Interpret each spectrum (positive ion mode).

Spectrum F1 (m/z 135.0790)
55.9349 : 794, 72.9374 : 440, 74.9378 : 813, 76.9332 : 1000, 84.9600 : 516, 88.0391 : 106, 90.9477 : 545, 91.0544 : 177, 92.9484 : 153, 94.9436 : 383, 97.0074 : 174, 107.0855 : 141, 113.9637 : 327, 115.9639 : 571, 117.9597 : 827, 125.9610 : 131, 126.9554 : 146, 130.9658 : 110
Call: Likely inorganic or metal-containing ion. Retention time: 2 s.

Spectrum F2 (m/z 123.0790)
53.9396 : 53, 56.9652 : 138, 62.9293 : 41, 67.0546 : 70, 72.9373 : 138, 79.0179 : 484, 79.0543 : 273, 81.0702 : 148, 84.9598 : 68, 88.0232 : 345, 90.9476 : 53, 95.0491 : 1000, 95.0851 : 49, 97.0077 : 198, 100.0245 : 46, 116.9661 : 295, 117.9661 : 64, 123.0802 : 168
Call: C8H11O+; most likely C8H10O as [M+H]+. No structure assigned. Retention time: 2 s.
Peak formulas, by exact mass: 67.0546 = C5H7+ (C3H4O lost) | 79.0179 = C5H3O+ (C3H8 lost) | 79.0543 = C6H7+ (C2H4O lost) | 81.0702 = C6H9+ (C2H2O lost) | 95.0491 = C6H7O+ (C2H4 lost) | 95.0851 = C7H11+ (CO lost) | 123.0802 = precursor
Candidates for C8H10O [M+H]+, with the chance of each: 0.07 3-methylbenzyl alcohol, Cc1cccc(CO)c1 | 0.04 2-Methylbenzyl alcohol, Cc1ccccc1CO | 0.04 3-methyl-8-oxabicyclo[3.2.1]octa-2,6-diene, CC1=CC2C=CC(C1)O2 | 0.04 Benzyl methyl ether, COCc1ccccc1 | 0.04 4-Ethylphenol, CCc1ccc(O)cc1 | 0.77 none of these

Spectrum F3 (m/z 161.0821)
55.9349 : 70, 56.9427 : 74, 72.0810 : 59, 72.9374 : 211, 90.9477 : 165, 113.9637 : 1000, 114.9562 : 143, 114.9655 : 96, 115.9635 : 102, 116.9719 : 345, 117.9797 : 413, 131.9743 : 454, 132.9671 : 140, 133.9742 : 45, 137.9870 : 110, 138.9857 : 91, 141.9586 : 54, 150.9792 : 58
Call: Likely inorganic or metal-containing ion. Retention time: 3 s.

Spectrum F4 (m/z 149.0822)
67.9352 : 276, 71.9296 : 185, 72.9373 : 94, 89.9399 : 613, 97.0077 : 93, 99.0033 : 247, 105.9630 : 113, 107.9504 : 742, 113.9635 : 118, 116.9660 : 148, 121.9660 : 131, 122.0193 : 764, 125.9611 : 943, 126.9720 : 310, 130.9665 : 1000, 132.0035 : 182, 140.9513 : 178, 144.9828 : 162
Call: Likely inorganic or metal-containing ion. Retention time: 3 s.

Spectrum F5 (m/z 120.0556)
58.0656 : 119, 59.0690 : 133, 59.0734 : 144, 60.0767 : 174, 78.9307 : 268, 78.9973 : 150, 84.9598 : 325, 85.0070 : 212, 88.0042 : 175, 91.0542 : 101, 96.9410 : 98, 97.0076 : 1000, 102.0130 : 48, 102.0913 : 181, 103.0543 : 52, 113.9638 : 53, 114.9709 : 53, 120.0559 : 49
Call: Ion formula C6H6N3+; adduct and structure open. This scan alone may not settle the call. Retention time: 3 s.

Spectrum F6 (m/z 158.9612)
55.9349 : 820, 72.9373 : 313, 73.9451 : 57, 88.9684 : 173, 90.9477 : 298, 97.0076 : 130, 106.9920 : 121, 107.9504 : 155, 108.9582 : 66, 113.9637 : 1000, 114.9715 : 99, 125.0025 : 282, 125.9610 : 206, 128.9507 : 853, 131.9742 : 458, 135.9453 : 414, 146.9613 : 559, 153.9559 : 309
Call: Likely inorganic or metal-containing ion. Retention time: 5 s.

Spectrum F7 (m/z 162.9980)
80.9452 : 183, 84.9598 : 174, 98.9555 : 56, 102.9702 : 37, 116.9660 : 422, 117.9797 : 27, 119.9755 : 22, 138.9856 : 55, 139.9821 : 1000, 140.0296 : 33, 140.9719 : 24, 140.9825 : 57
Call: Likely inorganic or metal-containing ion. Retention time: 5 s.

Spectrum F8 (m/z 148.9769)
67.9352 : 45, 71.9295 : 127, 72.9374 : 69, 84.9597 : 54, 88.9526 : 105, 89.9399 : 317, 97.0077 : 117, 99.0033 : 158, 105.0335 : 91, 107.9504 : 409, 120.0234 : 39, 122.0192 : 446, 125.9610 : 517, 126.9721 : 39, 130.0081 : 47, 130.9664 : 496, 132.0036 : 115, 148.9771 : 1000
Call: Likely inorganic or metal-containing ion. Retention time: 5 s.

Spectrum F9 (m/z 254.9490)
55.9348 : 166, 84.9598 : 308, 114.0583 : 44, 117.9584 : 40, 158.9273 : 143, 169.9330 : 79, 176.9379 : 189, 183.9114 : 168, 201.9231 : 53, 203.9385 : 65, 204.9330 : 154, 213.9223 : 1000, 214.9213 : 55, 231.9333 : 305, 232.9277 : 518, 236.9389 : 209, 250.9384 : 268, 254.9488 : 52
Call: Likely inorganic or metal-containing ion. Retention time: 6 s.

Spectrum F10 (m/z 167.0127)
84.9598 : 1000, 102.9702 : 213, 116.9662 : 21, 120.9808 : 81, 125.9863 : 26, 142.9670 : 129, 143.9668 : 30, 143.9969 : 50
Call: Likely calcium adduct ion: CaC5H7N2O2+. Retention time: 6 s.

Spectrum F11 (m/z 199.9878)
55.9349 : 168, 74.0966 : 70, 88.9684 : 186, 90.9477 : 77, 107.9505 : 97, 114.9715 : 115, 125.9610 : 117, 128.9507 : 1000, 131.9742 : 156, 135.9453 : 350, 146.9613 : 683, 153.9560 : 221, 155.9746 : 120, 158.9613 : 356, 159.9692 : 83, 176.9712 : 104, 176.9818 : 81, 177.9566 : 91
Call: Likely inorganic or metal-containing ion. Retention time: 7 s.

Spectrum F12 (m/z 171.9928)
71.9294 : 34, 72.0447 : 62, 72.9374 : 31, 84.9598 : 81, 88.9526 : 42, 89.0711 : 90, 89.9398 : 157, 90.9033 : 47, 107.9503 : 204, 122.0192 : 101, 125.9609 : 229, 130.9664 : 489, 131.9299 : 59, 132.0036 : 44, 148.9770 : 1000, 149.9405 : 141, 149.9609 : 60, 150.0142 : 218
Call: Likely inorganic or metal-containing ion. Retention time: 7 s.

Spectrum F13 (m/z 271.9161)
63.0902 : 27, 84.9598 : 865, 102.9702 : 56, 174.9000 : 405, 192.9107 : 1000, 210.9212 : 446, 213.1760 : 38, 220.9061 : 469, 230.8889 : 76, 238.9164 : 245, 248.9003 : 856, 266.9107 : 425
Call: Likely inorganic or metal-containing ion. Retention time: 7 s.

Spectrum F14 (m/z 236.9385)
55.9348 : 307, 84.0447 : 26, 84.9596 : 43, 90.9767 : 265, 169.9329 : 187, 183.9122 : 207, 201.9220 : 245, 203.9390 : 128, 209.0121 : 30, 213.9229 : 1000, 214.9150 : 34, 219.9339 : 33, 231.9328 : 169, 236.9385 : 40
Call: Likely inorganic or metal-containing ion. Retention time: 8 s.

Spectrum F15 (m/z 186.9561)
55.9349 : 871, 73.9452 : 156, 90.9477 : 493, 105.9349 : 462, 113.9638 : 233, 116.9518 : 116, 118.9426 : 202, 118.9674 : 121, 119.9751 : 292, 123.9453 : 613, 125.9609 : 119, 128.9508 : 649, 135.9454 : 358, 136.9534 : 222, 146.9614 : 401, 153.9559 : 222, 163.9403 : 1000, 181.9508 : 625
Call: Likely inorganic or metal-containing ion. Retention time: 8 s.

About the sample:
Source: Mus musculus
Acquired on: Q Exactive
Preparation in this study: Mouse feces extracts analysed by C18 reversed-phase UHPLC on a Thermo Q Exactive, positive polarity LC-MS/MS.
Run details: medium: high-fat diet; material: feces; genotype: Fpr1 knockout
Dataset: SEED - Fpr1
Tags: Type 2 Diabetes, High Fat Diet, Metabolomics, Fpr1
